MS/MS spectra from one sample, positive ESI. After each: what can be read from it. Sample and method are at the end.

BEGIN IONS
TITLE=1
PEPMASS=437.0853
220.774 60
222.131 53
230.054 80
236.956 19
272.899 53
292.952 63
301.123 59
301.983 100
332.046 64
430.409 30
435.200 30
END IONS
Formula candidates: C17H18N4O8P+ (score 0.11, explains 68%). Elutes at 197 s.

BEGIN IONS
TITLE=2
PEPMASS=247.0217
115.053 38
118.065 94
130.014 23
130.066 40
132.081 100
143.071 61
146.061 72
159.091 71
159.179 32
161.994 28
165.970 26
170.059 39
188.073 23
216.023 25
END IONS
Not annotated. Elutes at 214 s.

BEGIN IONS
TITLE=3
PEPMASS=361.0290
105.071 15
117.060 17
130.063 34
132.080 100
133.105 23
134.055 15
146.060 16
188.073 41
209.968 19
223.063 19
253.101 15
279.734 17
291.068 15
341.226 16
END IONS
Formula candidates: C15H14BrN4O2+ (score 0.13, explains 60%). Elutes at 217 s.

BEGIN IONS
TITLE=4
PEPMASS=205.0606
120.045 18 C7H6NO+ (C3H3NO2 lost)
128.050 12 C9H6N+ (CH3NO3 lost)
133.053 25
134.058 22
144.047 19
145.048 15
146.060 15 C9H8NO+ (CHNO2 lost)
148.041 15 C8H6NO2+ (C2H3NO lost)
161.045 14
162.056 43 C9H8NO2+ (HNCO lost)
163.062 45
176.034 28 C9H6NO3+ (CH3N lost)
190.053 19
191.057 100
END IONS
Best ion formula, uncertain: C10H9N2O3+. (p = 0.57). Elutes at 231 s.

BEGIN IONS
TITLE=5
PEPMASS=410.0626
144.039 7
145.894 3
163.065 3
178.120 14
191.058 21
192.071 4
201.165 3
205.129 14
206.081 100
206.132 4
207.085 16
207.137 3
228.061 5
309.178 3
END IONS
Unassigned. Elutes at 237 s.

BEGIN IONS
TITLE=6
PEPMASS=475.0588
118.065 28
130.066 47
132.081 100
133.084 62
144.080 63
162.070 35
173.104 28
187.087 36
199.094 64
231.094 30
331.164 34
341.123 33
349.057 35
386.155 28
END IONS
Formula candidates: C12H21N4O12P2+ (score 0.12, explains 83%). Elutes at 275 s.

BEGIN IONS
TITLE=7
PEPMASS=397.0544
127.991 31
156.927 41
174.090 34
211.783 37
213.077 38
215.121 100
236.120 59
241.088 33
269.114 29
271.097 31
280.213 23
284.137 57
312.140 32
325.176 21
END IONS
Formula candidates: C16H18ClN4O2S2+ (score 0.15, explains 63%). Elutes at 276 s.

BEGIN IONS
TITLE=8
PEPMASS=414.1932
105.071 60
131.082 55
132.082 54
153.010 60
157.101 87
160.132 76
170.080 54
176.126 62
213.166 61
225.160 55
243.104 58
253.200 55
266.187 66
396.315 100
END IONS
Best ion formula, uncertain: C23H28NO6+. This scan alone may not settle the call. Elutes at 279 s.

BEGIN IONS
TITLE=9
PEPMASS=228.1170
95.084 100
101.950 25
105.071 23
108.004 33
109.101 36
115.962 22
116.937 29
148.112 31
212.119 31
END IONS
Formula candidates: C10H18N3OS+ (score 0.18, explains 61%). Elutes at 288 s.

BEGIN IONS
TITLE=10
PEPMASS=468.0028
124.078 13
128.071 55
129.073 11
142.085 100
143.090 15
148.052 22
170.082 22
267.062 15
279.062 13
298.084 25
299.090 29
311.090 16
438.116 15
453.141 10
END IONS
Fragments with one fitting formula: 124.078 C7H10NO+. Elutes at 295 s.

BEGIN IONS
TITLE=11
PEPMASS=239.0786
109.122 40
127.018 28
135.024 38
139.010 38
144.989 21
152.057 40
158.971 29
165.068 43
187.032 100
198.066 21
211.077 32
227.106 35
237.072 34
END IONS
Best ion formula, uncertain: C14H11N2O2+. This scan alone may not settle the call. Elutes at 315 s.

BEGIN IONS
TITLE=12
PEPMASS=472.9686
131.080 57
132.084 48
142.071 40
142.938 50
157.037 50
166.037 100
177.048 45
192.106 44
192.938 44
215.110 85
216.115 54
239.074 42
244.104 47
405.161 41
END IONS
Fragments with one fitting formula: 131.080 C5H11N2O2+. Formula candidates: C14H19BrKN4O3S2+ (score 0.25, explains 82%). Elutes at 328 s.

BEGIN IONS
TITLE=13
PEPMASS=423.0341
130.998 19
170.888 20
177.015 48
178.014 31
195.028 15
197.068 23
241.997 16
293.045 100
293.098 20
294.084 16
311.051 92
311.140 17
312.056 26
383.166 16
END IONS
Formula candidates: C13H17N2O10P2+ (score 0.18, explains 78%). Elutes at 360 s.

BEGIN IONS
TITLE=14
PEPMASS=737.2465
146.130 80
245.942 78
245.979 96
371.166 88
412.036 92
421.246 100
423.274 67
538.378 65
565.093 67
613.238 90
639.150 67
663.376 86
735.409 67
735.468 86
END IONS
Fragments with one fitting formula: 146.130 C6H16N3O+. Formula candidates: C36H46BrN6O4S+ (score 0.19, explains 75%). Elutes at 382 s.

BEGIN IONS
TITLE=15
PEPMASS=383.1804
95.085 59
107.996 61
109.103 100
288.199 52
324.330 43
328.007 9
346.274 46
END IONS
Fragments with one fitting formula: 109.103 C8H13+. Formula candidates: C22H27N2O2S+ (score 0.09, explains 67%). Elutes at 451 s.

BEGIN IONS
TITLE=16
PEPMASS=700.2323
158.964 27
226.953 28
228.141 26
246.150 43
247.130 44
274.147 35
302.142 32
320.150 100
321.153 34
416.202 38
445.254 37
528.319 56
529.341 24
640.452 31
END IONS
Unassigned. Elutes at 518 s.

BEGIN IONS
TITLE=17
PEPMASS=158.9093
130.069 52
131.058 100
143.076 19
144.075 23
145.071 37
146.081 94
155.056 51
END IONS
No confident match or formula. Elutes at 539 s.

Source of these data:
MS platform: maXis
Sample: material: natural product library compound MLS001158468; method: Bruker maXis qTOF, positive ESI, C18 reversed phase LC-MS/MS; run type: standard
Study: NIH Natural Products Library
